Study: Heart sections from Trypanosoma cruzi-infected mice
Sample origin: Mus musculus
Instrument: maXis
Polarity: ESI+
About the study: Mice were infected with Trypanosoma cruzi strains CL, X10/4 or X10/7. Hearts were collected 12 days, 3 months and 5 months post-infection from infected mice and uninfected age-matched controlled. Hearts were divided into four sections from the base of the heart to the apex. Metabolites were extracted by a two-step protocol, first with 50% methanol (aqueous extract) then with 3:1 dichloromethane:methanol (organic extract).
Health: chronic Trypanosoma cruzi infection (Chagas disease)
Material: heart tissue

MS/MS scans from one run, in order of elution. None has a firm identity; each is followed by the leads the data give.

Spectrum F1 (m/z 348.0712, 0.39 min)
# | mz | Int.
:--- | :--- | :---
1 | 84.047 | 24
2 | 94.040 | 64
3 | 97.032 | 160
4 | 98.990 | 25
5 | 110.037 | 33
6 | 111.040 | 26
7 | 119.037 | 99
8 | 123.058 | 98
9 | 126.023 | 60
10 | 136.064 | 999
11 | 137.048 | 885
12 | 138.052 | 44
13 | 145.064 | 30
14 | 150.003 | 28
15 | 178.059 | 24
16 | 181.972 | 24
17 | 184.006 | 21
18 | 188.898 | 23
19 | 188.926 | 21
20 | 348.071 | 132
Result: [M+H]+ of C10H14N5O7P, probably adenosine 5'-monophosphate, Nc1ncnc2c1ncn2C1OC(COP(=O)(O)O)C(O)C1O. Class: Purine nucleotides. (p = 0.70).
Chance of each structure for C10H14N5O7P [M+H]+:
- 0.70 adenosine 5'-monophosphate, Nc1ncnc2c1ncn2C1OC(COP(=O)(O)O)C(O)C1O
- 0.04 2'-Adenylic acid, Nc1ncnc2c1ncn2C1OC(CO)C(O)C1OP(=O)(O)O
- 0.03 3'-AMP, Nc1ncnc2c1ncn2C1OC(CO)C(OP(=O)(O)O)C1O
- 0.23 none of these

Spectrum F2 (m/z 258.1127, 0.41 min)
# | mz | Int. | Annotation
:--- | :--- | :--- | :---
1 | 81.059 | 117 | 
2 | 85.029 | 101 | C4H5O2+ loss of C4H16NO4P
3 | 86.099 | 999 | 
4 | 90.056 | 304 | C3H8NO2+ loss of C5H13O4P
5 | 98.988 | 344 | 
6 | 104.108 | 341 | C5H14NO+ loss of C3H7O5P
7 | 108.014 | 148 | 
8 | 111.049 | 148 | 
9 | 123.057 | 270 | 
10 | 125.003 | 132 | 
11 | 126.030 | 129 | 
12 | 130.048 | 108 | C5H8NO3+ loss of C3H13O3P
13 | 132.078 | 390 | 
14 | 136.931 | 114 | 
15 | 137.046 | 252 | 
16 | 143.013 | 197 | 
17 | 157.978 | 117 | 
18 | 161.083 | 163 | 
19 | 174.984 | 114 | 
20 | 190.958 | 145 | 
21 | 212.975 | 105 | 
22 | 236.949 | 108 | 
Result: The ion is C8H21NO6P+. A better scan would help confirm this. (p = 0.93)

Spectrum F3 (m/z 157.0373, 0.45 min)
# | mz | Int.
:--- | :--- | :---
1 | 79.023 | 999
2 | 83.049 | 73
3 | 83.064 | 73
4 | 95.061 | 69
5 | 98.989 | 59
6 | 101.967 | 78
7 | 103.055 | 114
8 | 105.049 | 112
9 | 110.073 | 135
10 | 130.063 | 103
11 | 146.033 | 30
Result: Possibly a dimer of the ion at 79.023. No confident formula. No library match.

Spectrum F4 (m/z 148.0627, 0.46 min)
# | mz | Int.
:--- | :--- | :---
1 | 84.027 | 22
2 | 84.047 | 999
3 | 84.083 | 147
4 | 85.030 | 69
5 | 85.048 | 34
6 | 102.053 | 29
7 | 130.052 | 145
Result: Mass differences fit H2O to 130.052, CH2O2 + H2O to 84.047. Fragments with one fitting formula: 85.030 C4H5O2+. No confident formula. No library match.

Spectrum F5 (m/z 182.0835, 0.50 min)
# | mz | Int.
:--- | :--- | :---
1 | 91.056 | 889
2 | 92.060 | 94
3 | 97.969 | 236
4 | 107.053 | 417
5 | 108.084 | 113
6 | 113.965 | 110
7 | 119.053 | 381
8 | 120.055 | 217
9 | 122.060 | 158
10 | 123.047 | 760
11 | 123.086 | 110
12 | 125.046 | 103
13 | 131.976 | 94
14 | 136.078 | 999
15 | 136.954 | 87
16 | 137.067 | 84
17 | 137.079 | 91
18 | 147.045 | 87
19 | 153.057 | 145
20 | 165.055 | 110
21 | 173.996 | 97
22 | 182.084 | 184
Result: Mass differences fit CH2O2 to 136.078, C2H2O3 to 108.084. Ranked ion formulas (unconfirmed): C6H16NO3S+ (score 0.57, explains 53%). The first would be C6H15NO3S as [M+H]+. Under C6H16NO3S+: fragments: 153.057 C5H13O3S+, 136.078 C5H14NOS+, 123.047 C4H11O2S+, 119.053 C5H11OS+, 107.053 C4H11OS+, 91.056 C4H11S+. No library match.

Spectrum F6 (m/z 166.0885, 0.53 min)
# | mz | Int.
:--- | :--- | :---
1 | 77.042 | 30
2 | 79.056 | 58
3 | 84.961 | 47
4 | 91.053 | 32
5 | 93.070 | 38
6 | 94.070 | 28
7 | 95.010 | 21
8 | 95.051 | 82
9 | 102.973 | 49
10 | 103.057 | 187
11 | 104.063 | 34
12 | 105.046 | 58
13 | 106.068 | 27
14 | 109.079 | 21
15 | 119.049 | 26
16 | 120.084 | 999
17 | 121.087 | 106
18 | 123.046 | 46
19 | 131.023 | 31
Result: Mass differences fit CH2O2 to 120.084. Fragments with one fitting formula: 95.051 C6H7O+. Ranked ion formulas (unconfirmed): C6H16NO2S+ (score 0.10, explains 42%). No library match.

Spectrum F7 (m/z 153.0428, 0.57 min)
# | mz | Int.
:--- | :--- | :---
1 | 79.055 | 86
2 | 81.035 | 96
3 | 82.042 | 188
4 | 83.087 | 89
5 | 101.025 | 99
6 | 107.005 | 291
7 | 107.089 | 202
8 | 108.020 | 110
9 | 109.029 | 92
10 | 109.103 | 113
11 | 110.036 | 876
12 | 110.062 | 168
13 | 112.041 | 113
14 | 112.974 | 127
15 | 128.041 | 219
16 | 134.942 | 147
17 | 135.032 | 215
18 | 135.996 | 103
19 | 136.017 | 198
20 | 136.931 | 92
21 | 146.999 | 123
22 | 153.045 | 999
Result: Mass differences fit NH3 to 136.017, H2O to 135.032. Fragments with one fitting formula: 112.041 C5H6NO2+, 81.035 C5H5O+, 79.055 C6H7+. No confident formula. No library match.

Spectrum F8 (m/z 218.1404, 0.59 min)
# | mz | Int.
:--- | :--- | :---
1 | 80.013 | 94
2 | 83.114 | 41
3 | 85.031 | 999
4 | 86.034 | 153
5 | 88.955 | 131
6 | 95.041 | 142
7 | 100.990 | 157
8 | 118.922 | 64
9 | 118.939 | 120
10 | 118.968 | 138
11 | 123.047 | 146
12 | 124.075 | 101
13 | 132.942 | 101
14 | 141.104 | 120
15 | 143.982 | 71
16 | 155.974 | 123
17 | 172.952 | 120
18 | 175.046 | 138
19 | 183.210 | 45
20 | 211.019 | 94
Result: The ion is C10H20NO4+. A better scan would help confirm this. Much of the strong signal is not assigned to this ion.

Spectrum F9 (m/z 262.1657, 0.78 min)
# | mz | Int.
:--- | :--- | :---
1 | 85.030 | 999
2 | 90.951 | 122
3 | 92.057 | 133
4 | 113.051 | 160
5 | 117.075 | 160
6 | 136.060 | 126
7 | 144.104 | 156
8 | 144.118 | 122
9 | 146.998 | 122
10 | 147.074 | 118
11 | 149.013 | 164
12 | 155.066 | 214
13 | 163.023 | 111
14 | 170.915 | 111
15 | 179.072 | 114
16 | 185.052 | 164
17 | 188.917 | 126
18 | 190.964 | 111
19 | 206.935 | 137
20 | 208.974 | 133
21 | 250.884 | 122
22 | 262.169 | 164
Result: Tentative composition C12H24NO5+. A better scan would help confirm this. Much of the strong signal is not assigned to this ion.

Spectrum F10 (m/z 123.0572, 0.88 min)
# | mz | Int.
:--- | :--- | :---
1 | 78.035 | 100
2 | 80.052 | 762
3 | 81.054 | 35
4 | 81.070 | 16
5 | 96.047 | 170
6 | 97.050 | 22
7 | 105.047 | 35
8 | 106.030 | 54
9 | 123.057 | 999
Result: Tentative composition C4H12O2P+. Possibly formed in the source. Much of the strong signal is not assigned to this ion.

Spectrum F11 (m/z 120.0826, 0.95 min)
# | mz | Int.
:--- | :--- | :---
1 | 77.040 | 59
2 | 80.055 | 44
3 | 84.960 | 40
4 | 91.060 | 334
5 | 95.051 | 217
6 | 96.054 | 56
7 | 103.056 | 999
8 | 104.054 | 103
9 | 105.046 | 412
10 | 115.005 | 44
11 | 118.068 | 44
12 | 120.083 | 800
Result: Mass differences fit NH3 to 103.056. No confident formula. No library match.

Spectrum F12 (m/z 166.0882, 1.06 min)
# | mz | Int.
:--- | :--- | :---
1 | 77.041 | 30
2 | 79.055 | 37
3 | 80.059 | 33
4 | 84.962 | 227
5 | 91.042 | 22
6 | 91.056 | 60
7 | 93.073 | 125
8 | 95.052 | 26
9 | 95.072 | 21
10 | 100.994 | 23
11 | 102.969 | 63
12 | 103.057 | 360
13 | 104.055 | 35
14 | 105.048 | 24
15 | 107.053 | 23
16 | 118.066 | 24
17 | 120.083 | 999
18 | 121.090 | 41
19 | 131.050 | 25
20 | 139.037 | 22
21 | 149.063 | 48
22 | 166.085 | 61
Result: Tentative composition C9H12NO2+. A better scan would help confirm this.

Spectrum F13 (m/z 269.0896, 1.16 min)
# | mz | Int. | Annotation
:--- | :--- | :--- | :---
1 | 86.954 | 95 | 
2 | 97.050 | 76 | 
3 | 98.982 | 111 | 
4 | 105.074 | 103 | 
5 | 119.035 | 76 | 
6 | 123.080 | 87 | C8H11O+ loss of C2H2N4O4
7 | 136.068 | 130 | 
8 | 136.925 | 43 | 
9 | 137.049 | 999 | 
10 | 149.013 | 106 | 
11 | 157.964 | 62 | 
12 | 159.026 | 84 | 
13 | 170.117 | 62 | 
14 | 170.966 | 62 | 
15 | 175.003 | 106 | 
16 | 180.912 | 114 | 
17 | 190.956 | 54 | 
18 | 198.119 | 92 | 
19 | 220.101 | 68 | 
20 | 257.286 | 81 | 
Result: Likely formula C10H12N4O5 ([M+H]+, ion C10H13N4O5+). A better scan would help confirm this. (p = 0.87).
Chance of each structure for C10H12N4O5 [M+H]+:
- 0.40 Allopurinol riboside, OCC1OC(n2ncc3c(O)ncnc32)C(O)C1O
- 0.05 Inosine, O=c1nc[nH]c2c1ncn2C1OC(CO)C(O)C1O
- 0.55 none of these

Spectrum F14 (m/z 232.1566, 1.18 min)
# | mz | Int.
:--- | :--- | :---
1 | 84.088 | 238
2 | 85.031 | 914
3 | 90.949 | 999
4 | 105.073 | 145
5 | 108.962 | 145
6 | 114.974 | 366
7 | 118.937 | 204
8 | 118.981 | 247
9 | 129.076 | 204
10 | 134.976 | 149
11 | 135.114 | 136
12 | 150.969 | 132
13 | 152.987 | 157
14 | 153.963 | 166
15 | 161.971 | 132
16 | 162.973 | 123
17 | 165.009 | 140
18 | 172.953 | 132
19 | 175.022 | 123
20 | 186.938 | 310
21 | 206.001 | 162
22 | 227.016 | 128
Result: The ion is C11H22NO4+. A better scan would help confirm this. Much of the strong signal is not assigned to this ion.

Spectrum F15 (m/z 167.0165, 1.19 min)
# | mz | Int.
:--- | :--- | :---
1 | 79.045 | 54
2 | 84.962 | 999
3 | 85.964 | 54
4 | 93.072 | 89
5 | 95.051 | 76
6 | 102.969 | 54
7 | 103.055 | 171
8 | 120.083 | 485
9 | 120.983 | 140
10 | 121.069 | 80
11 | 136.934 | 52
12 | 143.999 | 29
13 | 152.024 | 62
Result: Likely inorganic or metal-containing ion. A better scan would help confirm this. (p = 0.67)

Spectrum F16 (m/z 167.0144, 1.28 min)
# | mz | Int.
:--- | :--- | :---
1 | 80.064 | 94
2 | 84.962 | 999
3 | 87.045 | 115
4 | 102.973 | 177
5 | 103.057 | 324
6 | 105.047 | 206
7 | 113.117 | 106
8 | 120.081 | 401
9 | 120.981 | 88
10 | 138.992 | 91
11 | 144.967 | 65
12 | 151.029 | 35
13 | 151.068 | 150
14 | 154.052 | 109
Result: Likely inorganic or metal-containing ion. A better scan would help confirm this. (p = 0.76)

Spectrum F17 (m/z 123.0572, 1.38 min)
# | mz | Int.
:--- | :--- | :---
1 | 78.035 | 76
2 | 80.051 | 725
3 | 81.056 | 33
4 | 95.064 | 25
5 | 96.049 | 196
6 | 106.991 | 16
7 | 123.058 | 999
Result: Mass differences fit HNCO to 80.051, CH3NO to 78.035. No confident formula. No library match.

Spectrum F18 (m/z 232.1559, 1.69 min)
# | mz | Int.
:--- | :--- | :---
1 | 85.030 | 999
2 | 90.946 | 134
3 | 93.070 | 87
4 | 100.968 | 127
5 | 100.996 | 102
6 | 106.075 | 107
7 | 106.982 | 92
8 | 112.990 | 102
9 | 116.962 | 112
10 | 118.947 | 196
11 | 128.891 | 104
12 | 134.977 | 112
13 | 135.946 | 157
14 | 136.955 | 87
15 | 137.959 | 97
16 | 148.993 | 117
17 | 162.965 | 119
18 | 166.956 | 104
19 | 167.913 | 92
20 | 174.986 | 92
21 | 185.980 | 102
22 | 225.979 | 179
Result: The ion is C11H22NO4+. A better scan would help confirm this. Much of the strong signal is not assigned to this ion.

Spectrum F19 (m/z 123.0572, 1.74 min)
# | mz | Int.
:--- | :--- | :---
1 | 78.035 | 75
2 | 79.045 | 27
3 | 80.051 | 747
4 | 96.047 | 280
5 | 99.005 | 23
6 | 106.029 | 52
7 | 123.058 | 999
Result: Mass differences fit HCN to 96.047, HNCO to 80.051, CH3NO to 78.035. Fragments with one fitting formula: 80.051 C5H6N+. No confident formula. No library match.

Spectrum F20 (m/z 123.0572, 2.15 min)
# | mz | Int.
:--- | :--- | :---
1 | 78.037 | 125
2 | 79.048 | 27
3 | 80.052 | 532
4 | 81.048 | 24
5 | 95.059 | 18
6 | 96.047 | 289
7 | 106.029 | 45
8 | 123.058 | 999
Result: Mass differences fit HCN to 96.047, HNCO to 80.052. No confident formula. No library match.

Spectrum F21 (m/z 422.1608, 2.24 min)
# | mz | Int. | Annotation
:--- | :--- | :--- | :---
1 | 76.024 | 874 | 
2 | 76.041 | 493 | 
3 | 79.055 | 246 | C6H7+
4 | 84.046 | 999 | C4H6NO+
5 | 85.043 | 833 | 
6 | 92.018 | 233 | 
7 | 96.046 | 197 | 
8 | 97.067 | 869 | C6H9O+
9 | 101.046 | 305 | 
10 | 113.037 | 457 | C9H5+
11 | 129.038 | 251 | C6H9OS+
12 | 130.051 | 354 | C5H8NO3+
13 | 136.067 | 278 | 
14 | 142.032 | 372 | C6H8NOS+
15 | 153.069 | 237 | 
16 | 162.023 | 748 | C5H8NO3S+
17 | 179.034 | 211 | C9H7O4+
18 | 185.040 | 229 | 
19 | 233.058 | 363 | C8H13N2O4S+ loss of C8H15NO4
20 | 243.046 | 278 | 
21 | 248.951 | 206 | 
22 | 308.094 | 811 | 
Result: Tentative composition C16H28N3O8S+. A better scan would help confirm this. (p = 0.72)

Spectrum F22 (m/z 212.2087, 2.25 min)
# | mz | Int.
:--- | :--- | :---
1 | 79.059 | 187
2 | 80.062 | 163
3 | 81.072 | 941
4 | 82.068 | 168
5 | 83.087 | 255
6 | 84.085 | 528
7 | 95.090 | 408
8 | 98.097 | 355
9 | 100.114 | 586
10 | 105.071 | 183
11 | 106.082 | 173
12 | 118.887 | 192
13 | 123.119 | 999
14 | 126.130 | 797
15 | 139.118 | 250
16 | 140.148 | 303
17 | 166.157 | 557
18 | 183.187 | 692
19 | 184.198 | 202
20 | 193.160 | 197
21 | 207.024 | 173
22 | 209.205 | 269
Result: No confident formula. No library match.
